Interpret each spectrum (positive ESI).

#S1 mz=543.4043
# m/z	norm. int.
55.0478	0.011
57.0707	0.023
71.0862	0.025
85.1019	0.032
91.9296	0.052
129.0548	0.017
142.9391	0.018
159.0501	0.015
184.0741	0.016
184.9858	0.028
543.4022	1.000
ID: By mass alone: 85.1019 C6H13+, 71.0862 C5H11+, 57.0707 C4H9+. Observed at 6.7 min.

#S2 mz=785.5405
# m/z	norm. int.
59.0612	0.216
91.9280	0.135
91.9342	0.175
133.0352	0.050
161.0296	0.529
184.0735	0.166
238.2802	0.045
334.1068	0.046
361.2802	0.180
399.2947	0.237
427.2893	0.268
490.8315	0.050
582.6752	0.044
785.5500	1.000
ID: Tentative composition C42H78N2O9P+. This scan alone may not settle the call. Confidence 0.70. Observed at 6.7 min.

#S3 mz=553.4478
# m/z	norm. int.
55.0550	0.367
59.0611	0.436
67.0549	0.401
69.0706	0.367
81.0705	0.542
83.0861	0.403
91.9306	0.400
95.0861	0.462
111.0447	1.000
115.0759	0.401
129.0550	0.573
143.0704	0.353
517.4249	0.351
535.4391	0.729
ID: Neutral losses: H2O to 535.4391. By mass alone: 95.0861 C7H11+, 81.0705 C6H9+, 59.0611 C2H7N2+. Observed at 6.8 min.

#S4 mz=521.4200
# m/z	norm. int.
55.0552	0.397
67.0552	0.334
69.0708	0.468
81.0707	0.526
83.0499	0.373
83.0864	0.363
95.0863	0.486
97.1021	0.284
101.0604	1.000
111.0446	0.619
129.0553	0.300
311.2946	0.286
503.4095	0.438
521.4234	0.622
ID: Candidate ion formulas, none certain: C32H57O5+ 0.90. Neutral losses: H2O to 503.4095. By mass alone: 95.0863 C7H11+, 81.0707 C6H9+, 69.0708 C5H9+. Observed at 6.8 min.

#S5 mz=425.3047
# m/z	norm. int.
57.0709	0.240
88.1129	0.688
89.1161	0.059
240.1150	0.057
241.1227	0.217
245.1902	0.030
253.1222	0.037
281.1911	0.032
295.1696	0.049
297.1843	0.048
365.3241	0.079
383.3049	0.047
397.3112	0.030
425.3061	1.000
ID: By mass alone: 88.1129 C5H14N+, 57.0709 C4H9+. Observed at 6.8 min.

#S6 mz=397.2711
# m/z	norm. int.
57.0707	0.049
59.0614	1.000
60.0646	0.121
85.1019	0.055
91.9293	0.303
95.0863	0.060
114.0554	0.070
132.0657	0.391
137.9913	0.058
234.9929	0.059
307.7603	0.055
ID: Composition C21H42KO4+; not identified further. This ion alone may not settle the call. Some main peaks are unassigned, so the spectrum may be mixed. Observed at 6.8 min.

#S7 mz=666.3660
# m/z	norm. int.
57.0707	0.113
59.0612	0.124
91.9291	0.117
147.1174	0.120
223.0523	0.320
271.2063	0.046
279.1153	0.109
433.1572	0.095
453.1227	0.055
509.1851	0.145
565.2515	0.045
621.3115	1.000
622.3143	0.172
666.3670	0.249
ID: Neutral losses: C2H7N to 621.3115. By mass alone: 147.1174 C11H15+, 59.0612 C2H7N2+, 57.0707 C4H9+. Observed at 6.8 min.

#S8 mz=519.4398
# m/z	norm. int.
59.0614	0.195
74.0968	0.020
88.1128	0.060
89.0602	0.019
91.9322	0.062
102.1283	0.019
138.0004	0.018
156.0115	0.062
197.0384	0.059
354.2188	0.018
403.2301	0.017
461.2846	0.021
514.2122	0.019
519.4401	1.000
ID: Composition C31H60NaO4+; not identified further. This ion alone may not settle the call. Observed at 6.8 min.

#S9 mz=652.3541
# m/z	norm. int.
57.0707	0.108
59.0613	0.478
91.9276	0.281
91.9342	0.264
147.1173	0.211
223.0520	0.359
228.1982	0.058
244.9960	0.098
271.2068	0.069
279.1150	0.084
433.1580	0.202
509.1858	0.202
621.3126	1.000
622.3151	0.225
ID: Neutral losses: CH5N to 621.3126. By mass alone: 147.1173 C11H15+, 59.0613 C2H7N2+, 57.0707 C4H9+. Observed at 6.8 min.

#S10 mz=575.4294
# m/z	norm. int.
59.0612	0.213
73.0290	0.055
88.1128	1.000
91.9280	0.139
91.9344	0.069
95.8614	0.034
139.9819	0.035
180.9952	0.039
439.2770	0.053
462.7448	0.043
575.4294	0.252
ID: By mass alone: 88.1128 C5H14N+, 73.0290 C3H5O2+, 59.0612 C2H7N2+. Observed at 6.8 min.

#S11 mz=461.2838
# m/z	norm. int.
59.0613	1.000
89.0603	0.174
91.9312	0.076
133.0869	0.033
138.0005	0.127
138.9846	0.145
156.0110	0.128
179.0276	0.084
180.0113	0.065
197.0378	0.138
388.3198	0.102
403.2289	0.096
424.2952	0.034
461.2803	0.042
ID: By mass alone: 89.0603 C4H9O2+, 59.0613 C2H7N2+. Commonly read as 89.0603 (polyethylene glycol unit), though other structures fit. Observed at 6.9 min.

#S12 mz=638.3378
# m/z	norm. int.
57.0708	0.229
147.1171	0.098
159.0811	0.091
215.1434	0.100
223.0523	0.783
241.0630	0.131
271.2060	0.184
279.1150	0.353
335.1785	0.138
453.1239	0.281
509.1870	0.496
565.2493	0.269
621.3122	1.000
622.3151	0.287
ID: [M+NH4]+ of C33H50O7P2; best candidate, uncertain: CC(C)(C)c1ccc(OP2OCC3(CO2)COP(=O)(Oc2ccc(C(C)(C)C)cc2C(C)(C)C)OC3)c(C(C)(C)C)c1. Confidence 0.55. Observed at 6.9 min.
Structure candidates for C33H50O7P2 [M+NH4]+, most likely first: CC(C)(C)c1ccc(OP2OCC3(CO2)COP(=O)(Oc2ccc(C(C)(C)C)cc2C(C)(C)C)OC3)c(C(C)(C)C)c1, p=55% | none of these, p=45%

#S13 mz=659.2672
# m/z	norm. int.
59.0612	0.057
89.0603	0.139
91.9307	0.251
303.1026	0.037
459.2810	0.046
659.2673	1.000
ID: Tentative composition C33H50KO7P2+. This ion alone may not settle the call. Observed at 6.9 min.

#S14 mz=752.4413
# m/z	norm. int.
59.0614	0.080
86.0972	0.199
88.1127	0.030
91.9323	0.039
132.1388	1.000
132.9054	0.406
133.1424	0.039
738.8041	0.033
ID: By mass alone: 132.1388 C7H18NO+, 86.0972 C5H12N+, 59.0614 C2H7N2+. Commonly read as 86.0972 (leucine or isoleucine immonium), though other structures fit. Observed at 6.9 min.

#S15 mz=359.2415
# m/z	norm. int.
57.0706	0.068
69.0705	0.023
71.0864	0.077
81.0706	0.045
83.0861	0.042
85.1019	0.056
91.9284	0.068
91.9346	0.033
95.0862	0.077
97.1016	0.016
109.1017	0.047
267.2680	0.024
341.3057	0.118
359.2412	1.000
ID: C17H36NaO6+; most likely C17H36O6 as [M+Na]+. No structure assigned. Likely class: Organooxygen compounds. This ion alone may not settle the call. Confidence 0.88. Observed at 6.9 min.

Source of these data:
Organism: Homo sapiens
MS platform: Q-Exactive
Study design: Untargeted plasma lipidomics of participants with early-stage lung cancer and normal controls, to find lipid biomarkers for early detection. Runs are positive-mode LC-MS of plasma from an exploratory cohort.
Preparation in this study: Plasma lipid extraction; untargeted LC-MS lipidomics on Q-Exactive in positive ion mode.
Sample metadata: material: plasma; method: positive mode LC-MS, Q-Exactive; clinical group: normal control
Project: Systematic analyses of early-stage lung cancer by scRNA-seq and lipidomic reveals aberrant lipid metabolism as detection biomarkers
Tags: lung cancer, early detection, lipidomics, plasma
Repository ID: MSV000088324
